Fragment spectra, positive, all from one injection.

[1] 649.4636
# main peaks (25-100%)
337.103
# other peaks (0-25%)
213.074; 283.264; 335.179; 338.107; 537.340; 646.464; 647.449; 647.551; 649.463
Formula candidates: C36H66NaO8+, score 0.43. tR 659 s.

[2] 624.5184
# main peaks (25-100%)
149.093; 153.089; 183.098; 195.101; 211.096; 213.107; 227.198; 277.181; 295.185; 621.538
Tentative composition C37H70NO6+. This scan alone may not settle the call. Much of the strong signal is not assigned to this ion. tR 697 s.

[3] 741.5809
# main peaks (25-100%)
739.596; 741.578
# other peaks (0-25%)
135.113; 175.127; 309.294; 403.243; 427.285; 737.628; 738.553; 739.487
Small ions: 135.113 C5H15N2O2+. tR 719 s.

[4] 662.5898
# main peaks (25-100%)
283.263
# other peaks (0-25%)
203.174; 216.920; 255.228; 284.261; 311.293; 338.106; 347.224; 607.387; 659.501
Formula candidates: C38H80NO7+, score 0.18. tR 777 s.

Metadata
Organism or sample type: Homo sapiens
Acquired on: maXis
Study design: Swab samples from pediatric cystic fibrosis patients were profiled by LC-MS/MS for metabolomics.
Clinical group: pediatric cystic fibrosis
Method: maXis LC-MS/MS
Dataset: Pediatric CF samples
